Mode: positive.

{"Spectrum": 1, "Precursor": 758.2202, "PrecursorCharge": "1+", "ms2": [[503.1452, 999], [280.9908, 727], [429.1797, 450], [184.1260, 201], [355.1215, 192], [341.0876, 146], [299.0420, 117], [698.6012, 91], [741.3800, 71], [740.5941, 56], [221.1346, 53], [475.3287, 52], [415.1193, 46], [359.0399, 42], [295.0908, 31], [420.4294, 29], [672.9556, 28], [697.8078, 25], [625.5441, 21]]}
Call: Likely siloxane background ion. A better scan would help confirm this. (p = 0.93). RT 29.1 min.

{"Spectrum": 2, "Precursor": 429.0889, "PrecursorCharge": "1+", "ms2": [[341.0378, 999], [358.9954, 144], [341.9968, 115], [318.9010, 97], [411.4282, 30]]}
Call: Likely siloxane background ion. A better scan would help confirm this. (p = 0.93). RT 29.1 min.

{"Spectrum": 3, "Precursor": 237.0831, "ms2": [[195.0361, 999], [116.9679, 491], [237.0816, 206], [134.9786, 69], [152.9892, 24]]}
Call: Reads as calcium adduct ion (CaC8H21O3S+). (p = 0.93). RT 29.3 min.

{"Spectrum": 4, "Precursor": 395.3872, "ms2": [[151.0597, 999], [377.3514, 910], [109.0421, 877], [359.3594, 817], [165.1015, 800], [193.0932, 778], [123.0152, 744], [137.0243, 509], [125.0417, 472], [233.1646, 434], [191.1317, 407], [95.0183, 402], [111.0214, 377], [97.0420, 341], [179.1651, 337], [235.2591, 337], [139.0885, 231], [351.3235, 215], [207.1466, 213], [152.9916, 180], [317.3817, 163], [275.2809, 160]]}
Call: Composition C26H51O2+; not identified further. A better scan would help confirm this. Much of the strong signal is not assigned to this ion. RT 29.6 min.

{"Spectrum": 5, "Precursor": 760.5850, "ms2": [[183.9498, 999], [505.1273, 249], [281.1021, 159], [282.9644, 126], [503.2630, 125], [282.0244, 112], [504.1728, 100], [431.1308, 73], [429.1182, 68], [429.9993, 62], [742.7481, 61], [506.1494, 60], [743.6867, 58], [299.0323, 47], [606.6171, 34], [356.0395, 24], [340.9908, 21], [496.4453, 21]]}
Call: Ion formula probably C42H83NO8P+. Much of the strong signal is not assigned to this ion. RT 29.6 min.

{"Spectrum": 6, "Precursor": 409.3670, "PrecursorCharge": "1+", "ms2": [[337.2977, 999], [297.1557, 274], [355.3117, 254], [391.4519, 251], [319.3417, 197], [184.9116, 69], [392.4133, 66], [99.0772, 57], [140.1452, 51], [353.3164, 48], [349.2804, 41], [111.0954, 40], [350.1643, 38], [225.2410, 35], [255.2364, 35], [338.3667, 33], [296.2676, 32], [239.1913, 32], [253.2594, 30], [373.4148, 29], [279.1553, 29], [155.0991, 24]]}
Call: Composition C26H49O3+; not identified further. A better scan would help confirm this. Much of the strong signal is not assigned to this ion. RT 29.8 min.

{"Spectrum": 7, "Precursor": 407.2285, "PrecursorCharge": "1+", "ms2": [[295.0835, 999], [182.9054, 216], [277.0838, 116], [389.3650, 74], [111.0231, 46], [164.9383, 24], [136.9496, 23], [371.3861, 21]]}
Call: Composition C20H39O4S2+; not identified further. A better scan would help confirm this. Much of the strong signal is not assigned to this ion. RT 30.0 min.

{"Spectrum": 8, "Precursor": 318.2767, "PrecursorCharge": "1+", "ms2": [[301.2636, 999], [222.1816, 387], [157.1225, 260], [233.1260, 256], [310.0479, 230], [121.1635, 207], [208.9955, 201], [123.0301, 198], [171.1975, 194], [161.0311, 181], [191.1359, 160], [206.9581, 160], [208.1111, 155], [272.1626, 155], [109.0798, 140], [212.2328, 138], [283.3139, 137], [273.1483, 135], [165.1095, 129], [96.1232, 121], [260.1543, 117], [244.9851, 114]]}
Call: Ion formula probably C19H37NNaO+. Another ion of the same compound would help confirm this. RT 30.0 min.

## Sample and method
Organism or sample type: Homo sapiens
Instrument: LTQ Orbitrap Velos
Study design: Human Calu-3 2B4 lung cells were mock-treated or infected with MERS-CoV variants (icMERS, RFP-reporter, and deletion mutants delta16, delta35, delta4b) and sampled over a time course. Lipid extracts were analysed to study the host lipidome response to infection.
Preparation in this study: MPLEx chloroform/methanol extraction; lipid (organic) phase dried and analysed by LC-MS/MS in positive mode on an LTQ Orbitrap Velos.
Material: Calu-3 2B4 cells
Time: 18 hours
Method: lipidomics, positive mode
Treatment: MERS-CoV delta16 mutant infection
Data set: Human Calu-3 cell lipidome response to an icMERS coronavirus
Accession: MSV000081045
